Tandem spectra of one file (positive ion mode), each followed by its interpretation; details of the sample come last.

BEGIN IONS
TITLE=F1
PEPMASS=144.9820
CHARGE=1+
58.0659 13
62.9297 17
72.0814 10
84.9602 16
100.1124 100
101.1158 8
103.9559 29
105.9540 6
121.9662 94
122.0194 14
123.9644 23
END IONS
Likely inorganic or metal-containing ion. RT = 4.8 min

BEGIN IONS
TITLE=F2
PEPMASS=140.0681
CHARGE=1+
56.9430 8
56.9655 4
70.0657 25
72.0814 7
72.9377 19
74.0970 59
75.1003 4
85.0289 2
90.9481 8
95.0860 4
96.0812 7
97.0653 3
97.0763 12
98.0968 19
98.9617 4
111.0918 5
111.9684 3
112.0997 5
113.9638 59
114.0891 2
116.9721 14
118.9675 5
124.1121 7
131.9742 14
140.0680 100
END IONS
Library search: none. No formula scored well. RT = 4.8 min

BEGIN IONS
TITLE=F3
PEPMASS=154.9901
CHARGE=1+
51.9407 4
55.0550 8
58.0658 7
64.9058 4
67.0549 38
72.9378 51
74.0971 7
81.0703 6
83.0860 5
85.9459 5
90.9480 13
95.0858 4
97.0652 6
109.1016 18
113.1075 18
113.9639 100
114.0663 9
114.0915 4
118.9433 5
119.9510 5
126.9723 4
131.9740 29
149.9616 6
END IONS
Likely iron adduct ion: FeC4H7N2O+. RT = 4.9 min

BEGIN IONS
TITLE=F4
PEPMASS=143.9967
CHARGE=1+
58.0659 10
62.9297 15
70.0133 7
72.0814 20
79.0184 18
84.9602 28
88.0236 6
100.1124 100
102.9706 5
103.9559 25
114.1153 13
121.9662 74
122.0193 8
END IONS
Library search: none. No formula scored well. RT = 4.9 min

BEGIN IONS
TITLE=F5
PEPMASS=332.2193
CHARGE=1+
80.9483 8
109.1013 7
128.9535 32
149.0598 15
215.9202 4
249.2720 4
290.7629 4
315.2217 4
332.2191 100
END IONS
Best ion formula, uncertain: C18H31NNaO3+. This scan alone may not settle the call. RT = 4.9 min

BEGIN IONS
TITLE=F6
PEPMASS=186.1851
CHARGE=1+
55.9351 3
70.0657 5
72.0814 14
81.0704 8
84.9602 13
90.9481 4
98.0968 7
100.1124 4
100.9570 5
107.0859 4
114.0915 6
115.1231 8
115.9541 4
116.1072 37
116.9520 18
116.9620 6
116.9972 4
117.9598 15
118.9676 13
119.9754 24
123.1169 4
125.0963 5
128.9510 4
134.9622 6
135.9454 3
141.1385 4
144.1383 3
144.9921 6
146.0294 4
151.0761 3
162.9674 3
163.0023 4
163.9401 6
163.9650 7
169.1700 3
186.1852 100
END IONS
Likely formula C11H23NO ([M+H]+, ion C11H24NO+). RT = 4.9 min

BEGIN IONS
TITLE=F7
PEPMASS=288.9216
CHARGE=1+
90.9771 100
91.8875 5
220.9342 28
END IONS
Likely inorganic or metal-containing ion. RT = 4.9 min

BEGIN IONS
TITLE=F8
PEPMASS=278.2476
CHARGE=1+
64.9781 10
67.0550 16 C5H7+
67.9492 5
69.0706 5 C5H9+
80.9484 100
81.0704 34 C6H9+
90.9773 24
91.8882 8
91.9430 5
93.0704 15 C7H9+
95.0861 29 C7H11+
96.0895 6
107.0860 16 C8H11+
109.1016 23 C8H13+
121.1015 8 C9H13+
123.1173 13 C9H15+
137.1322 8 C10H17+
145.1013 11 C11H13+
149.0235 17
149.1330 6 C11H17+
150.8130 5
173.1319 7
219.0571 21
243.2107 15 C18H27+ loss of H2O + NH3
261.2210 12 C18H29O+ loss of NH3
265.8991 6
278.2489 8 precursor
END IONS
Best ion formula, uncertain: C18H32NO+. RT = 4.9 min

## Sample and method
Acquired on: Q Exactive
Study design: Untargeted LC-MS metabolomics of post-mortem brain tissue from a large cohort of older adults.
Run type: blank
Project: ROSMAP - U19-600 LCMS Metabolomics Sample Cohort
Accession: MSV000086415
